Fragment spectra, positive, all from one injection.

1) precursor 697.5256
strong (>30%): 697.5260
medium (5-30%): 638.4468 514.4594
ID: Tentative composition C37H75N2NaO6P+. A better scan would help confirm this. Retention 308 s.

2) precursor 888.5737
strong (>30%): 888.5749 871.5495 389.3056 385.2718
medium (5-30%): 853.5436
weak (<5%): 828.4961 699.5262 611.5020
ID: Tentative composition C50H83NO10P+. Retention 309 s.
Peak formulas, by exact mass: 389.3056: C25H41O3+ | 853.5436: C50H78O9P+ (loss of H2O + NH3) | 871.5495: C50H80O10P+ (loss of NH3) | 888.5749: C50H83NO10P+ (precursor)

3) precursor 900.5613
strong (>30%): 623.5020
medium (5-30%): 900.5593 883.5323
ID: Ion C47H83NO13P+, likely [M+NH4]+ of C47H79O13P; structure open. Likely class: Glycerophospholipids. Confidence 0.90. Retention 309 s.
Peak formulas, by exact mass: 883.5323: C47H80O13P+ (loss of NH3) | 900.5593: C47H83NO13P+ (precursor)

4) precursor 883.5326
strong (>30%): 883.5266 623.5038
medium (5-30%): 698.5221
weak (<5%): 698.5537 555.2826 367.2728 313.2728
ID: Ion C47H80O13P+, likely [M+H]+ of C47H79O13P; structure open. Confidence 0.81. Retention 311 s.

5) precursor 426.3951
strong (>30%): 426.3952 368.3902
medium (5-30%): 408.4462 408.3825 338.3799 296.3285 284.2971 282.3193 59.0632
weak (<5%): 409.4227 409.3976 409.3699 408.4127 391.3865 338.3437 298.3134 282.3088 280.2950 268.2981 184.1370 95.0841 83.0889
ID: Composition C26H52NO3+; not identified further. A better scan would help confirm this. Confidence 0.93. Retention 312 s.
Peak formulas, by exact mass: 338.3437: C22H44NO+ (loss of C4H8O2) | 338.3799: C23H48N+ (loss of C3H4O3) | 368.3902: C24H50NO+ (loss of C2H2O2) | 408.3825: C26H50NO2+ (loss of H2O) | 409.3699: C26H49O3+ (loss of NH3) | 426.3952: C26H52NO3+ (precursor)

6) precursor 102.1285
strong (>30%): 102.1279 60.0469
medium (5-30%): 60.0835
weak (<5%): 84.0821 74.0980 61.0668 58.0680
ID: Tentative composition C6H16N+. Retention 315 s.

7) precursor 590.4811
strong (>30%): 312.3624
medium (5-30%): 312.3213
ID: Composition C33H68NO5S+; not identified further. Likely class: Fatty Acyls. A better scan would help confirm this. Confidence 0.95. Retention 316 s.
Peak formulas, by exact mass: 312.3624: C21H46N+

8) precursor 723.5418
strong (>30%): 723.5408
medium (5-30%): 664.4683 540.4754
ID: A weak lead: SM 34:2;O2, C39H77N2O6P, [M+Na]+. Confidence 0.56. Retention 316 s.
Peak formulas, by exact mass: 664.4683: C36H68NNaO6P+ (loss of C3H9N) | 723.5408: C39H77N2NaO6P+ (precursor)

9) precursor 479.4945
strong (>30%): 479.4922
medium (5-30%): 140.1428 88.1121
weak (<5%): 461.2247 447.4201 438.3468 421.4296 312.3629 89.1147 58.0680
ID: Tentative composition C31H63N2O+. Confidence 0.62. Retention 318 s.
Peak formulas, by exact mass: 88.1121: C5H14N+ | 140.1428: C9H18N+ | 312.3629: C21H46N+ (loss of C10H17NO) | 479.4922: C31H63N2O+ (precursor)

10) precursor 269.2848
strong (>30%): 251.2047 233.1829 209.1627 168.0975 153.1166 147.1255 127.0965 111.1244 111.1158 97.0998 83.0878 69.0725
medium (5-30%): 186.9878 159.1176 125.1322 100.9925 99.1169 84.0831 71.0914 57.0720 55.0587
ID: Tentative composition C18H37O+. A better scan would help confirm this. Retention 320 s.

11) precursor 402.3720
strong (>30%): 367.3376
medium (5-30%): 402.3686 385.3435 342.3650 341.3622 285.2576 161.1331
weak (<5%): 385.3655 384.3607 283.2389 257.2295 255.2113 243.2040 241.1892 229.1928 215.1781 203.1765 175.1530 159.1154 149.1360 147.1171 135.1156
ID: Composition C27H48NO+; not identified further. Likely class: Steroids and steroid derivatives. A better scan would help confirm this. Confidence 0.96. Retention 320 s.
Peak formulas, by exact mass: 147.1171: C11H15+ | 161.1331: C12H17+ | 285.2576: C21H33+ (loss of C6H15NO) | 367.3376: C27H43+ (loss of H2O + NH3) | 402.3686: C27H48NO+ (precursor)

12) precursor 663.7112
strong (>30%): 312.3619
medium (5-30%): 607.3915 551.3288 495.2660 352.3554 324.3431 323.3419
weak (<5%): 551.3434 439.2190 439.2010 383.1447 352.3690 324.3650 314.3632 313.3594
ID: Tentative composition C44H91N2O+. Confidence 0.65. Retention 323 s.
Peak formulas, by exact mass: 312.3619: C21H46N+ | 323.3419: C21H43N2+ | 352.3554: C23H46NO+

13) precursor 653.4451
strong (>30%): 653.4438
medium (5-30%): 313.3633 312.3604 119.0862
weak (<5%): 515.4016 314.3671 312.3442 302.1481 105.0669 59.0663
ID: Tentative composition C40H61O7+. This ion alone may not settle the call. Retention 326 s.

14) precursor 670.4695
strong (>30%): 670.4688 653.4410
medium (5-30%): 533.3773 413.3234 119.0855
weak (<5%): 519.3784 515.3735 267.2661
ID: Ion C40H64NO7+, likely [M+NH4]+ of C40H60O7; structure open. Confidence 0.79. Retention 326 s.
Possible structures for C40H60O7 [M+NH4]+ (probability): CCCCCCCCCCCCCCCCCC(=O)OCC(O)C1OC(c2ccc(C)cc2)OC2COC(c3ccc(C)cc3)OC21 30% | CCCCCCCCCCCCCCCCCC(=O)OCC(O)C1OC(c2ccc(C)c(C)c2)OC2COC(c3ccccc3)OC21 (in silico) 3% | CCCCCCCCCCCCCCCC(=O)OCC(O)C1OC(c2ccc(CC)cc2)OC2COC(c3ccc(CC)cc3)OC21 (in silico) 3% | not listed 64%
Peak formulas, by exact mass: 119.0855: C9H11+ | 515.3735: C32H51O5+ (loss of C8H13NO2) | 653.4410: C40H61O7+ (loss of NH3) | 670.4688: C40H64NO7+ (precursor)

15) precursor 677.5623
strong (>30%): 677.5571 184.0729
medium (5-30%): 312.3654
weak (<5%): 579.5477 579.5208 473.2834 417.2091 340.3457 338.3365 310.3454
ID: Likely the lipid SM 32:0;O2 (C37H77N2O6P, [M+H]+). A better scan would help confirm this. Confidence 0.76. Retention 326 s.
Peak formulas, by exact mass: 184.0729: C5H15NO4P+ | 579.5477: C36H71N2O3+ (loss of CH7O3P) | 677.5571: C37H78N2O6P+ (precursor)

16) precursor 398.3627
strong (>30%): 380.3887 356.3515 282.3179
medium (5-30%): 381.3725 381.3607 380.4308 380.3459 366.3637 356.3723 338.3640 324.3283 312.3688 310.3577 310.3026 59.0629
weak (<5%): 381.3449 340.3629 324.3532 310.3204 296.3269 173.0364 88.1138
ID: Composition C24H48NO3+; not identified further. A better scan would help confirm this. Retention 328 s.

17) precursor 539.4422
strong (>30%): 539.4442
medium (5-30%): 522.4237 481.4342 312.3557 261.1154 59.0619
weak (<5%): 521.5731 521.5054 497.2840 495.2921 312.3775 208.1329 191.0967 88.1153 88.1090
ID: Composition C31H59N2O5+; not identified further. This ion alone may not settle the call. Retention 328 s.

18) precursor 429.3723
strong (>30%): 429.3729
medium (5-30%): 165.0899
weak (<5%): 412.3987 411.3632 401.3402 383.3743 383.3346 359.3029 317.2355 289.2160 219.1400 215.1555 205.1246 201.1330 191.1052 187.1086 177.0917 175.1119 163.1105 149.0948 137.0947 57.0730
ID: Composition C29H49O2+; not identified further. A better scan would help confirm this. Retention 331 s.

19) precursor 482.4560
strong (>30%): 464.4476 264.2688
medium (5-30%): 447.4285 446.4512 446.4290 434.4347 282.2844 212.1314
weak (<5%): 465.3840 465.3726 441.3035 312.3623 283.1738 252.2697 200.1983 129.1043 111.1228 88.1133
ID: A weak lead: Cer 30:1;O2, C30H59NO3, [M+H]+. A better scan would help confirm this. Confidence 0.58. Retention 331 s.
Peak formulas, by exact mass: 252.2697: C17H34N+ | 264.2688: C18H34N+ | 434.4347: C29H56NO+ (loss of CH4O2) | 464.4476: C30H58NO2+ (loss of H2O)

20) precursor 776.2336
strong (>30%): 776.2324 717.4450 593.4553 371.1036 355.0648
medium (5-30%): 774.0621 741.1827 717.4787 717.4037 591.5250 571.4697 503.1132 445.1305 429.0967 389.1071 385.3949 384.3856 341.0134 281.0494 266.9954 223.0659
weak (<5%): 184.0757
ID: Reads as siloxane background ion. A better scan would help confirm this. Confidence 0.93. Retention 332 s.

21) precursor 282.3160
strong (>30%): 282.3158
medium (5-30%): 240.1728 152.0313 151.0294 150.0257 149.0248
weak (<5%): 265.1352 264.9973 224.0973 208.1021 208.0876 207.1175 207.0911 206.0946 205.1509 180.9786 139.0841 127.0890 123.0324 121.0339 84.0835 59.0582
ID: Composition C19H40N+; not identified further. May be an in-source fragment. Retention 332 s.

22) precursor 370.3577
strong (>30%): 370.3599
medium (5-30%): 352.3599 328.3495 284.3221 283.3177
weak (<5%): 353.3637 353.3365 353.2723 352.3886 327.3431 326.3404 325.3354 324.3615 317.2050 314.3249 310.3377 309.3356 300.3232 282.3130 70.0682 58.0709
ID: Tentative composition C23H46NO2+. What was isolated is the M+2 isotope of that ion. Retention 333 s.

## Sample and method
Source: Mus musculus
Sample metadata: treatment: control diet; material: dorsal root ganglia; strain: C57BL/6; time: 24 weeks of age
Study: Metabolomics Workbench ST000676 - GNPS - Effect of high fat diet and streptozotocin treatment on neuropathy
